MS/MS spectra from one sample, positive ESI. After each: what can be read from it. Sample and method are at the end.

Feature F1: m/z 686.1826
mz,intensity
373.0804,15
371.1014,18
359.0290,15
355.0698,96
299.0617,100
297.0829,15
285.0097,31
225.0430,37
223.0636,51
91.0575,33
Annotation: Likely siloxane background ion. (p = 0.95). RT 11.3 min.

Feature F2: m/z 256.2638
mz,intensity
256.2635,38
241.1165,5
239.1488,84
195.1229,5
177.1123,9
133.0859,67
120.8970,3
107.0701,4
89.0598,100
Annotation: Ion formula C16H34NO+; adduct and structure open. A better scan would help confirm this. Some main peaks are unassigned, so the spectrum may be mixed. RT 11.3 min.

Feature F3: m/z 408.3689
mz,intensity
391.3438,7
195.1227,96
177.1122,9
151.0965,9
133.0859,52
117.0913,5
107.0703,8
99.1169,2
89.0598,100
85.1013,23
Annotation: [M+NH4]+ of C22H46O5; a weak lead is 2-[2-[2-(2-tetradecoxyethoxy)ethoxy]ethoxy]ethanol, CCCCCCCCCCCCCCOCCOCCOCCOCCO or something close to it. Class: Organooxygen compounds. (p = 0.68). RT 11.3 min.
Fragment ions: 85.1013: C6H13+; 107.0703: C4H11O3+; 117.0913: C6H13O2+; 151.0965: C6H15O4+; 195.1227: C8H19O5+
Chance of each structure for C22H46O5 [M+NH4]+: 2-[2-[2-(2-tetradecoxyethoxy)ethoxy]ethoxy]ethanol, CCCCCCCCCCCCCCOCCOCCOCCOCCO (0.68); none of these (0.32)

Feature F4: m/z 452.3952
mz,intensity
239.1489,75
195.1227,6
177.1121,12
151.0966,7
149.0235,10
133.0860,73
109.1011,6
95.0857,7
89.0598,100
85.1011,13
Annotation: Likely CCCCCCCCCCCCCCOCCOCCOCCOCCOCCO or a close isomer (C24H50O6, [M+NH4]+). Class: Organooxygen compounds. (p = 0.72). RT 11.3 min.
Fragment ions: 85.1011: C6H13+; 95.0857: C7H11+; 109.1011: C8H13+; 151.0966: C6H15O4+; 195.1227: C8H19O5+; 239.1489: C10H23O6+
Chance of each structure for C24H50O6 [M+NH4]+: CCCCCCCCCCCCCCOCCOCCOCCOCCOCCO (0.72); none of these (0.28)

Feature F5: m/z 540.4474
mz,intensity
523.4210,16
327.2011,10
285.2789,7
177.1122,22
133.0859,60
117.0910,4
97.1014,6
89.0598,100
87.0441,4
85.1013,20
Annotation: [M+NH4]+ of C28H58O8; a weak lead is CCCCCCCCCCCCCCOCCOCCOCCOCCOCCOCCOCCO or something close to it. Class: Organooxygen compounds. (p = 0.52). RT 11.3 min.
Fragment ions: 85.1013: C6H13+; 87.0441: C4H7O2+; 97.1014: C7H13+; 117.0910: C6H13O2+; 285.2789: C18H37O2+; 327.2011: C14H31O8+; 523.4210: C28H59O8+ loss of NH3
Chance of each structure for C28H58O8 [M+NH4]+: CCCCCCCCCCCCCCOCCOCCOCCOCCOCCOCCOCCO (0.52); none of these (0.48)

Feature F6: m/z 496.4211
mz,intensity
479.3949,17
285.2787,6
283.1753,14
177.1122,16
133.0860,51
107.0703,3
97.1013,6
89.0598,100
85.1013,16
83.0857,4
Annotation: [M+NH4]+ of C26H54O7; a weak lead is 3,6,9,12,15,18-Hexaoxadotriacontan-1-ol, CCCCCCCCCCCCCCOCCOCCOCCOCCOCCOCCO or something close to it. Class: Organooxygen compounds. (p = 0.59). RT 11.3 min.
Fragment ions: 85.1013: C6H13+; 97.1013: C7H13+; 283.1753: C12H27O7+; 479.3949: C26H55O7+ loss of NH3
Chance of each structure for C26H54O7 [M+NH4]+: 3,6,9,12,15,18-Hexaoxadotriacontan-1-ol, CCCCCCCCCCCCCCOCCOCCOCCOCCOCCOCCO (0.59); none of these (0.41)

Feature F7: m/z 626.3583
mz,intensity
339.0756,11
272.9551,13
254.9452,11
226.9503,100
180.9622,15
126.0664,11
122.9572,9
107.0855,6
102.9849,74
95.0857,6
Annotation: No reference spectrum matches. No confident formula. Fragments with one fitting formula: 126.0664 C5H8N3O+, 107.0855 C8H11+, 95.0857 C7H11+. RT 11.3 min.

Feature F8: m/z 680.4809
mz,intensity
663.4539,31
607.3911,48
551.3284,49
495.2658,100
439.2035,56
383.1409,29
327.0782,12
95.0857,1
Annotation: Likely Tris(2,4-di-tert-butylphenyl)phosphate, CC(C)(C)c1ccc(OP(=O)(Oc2ccc(C(C)(C)C)cc2C(C)(C)C)Oc2ccc(C(C)(C)C)cc2C(C)(C)C)c(C(C)(C)C)c1 (C42H63O4P, [M+NH4]+). Class: Organic phosphoric acids and derivatives. (p = 0.84). RT 11.4 min.
Fragment ions: 327.0782: C18H16O4P+; 383.1409: C22H24O4P+; 439.2035: C26H32O4P+; 495.2658: C30H40O4P+; 551.3284: C34H48O4P+; 607.3911: C38H56O4P+ loss of C4H11N; 663.4539: C42H64O4P+ loss of NH3
Chance of each structure for C42H63O4P [M+NH4]+: Tris(2,4-di-tert-butylphenyl)phosphate, CC(C)(C)c1ccc(OP(=O)(Oc2ccc(C(C)(C)C)cc2C(C)(C)C)Oc2ccc(C(C)(C)C)cc2C(C)(C)C)c(C(C)(C)C)c1 (0.84); none of these (0.16)

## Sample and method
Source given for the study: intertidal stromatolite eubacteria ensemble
Acquired on: Q Exactive
Preparation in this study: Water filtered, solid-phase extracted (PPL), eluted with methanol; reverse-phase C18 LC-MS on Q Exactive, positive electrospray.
Sample: method: C18 reverse phase, positive ESI, Q Exactive; material: pool water (dissolved organic matter); setting: stromatolite barrage pool; site: S4
Dataset: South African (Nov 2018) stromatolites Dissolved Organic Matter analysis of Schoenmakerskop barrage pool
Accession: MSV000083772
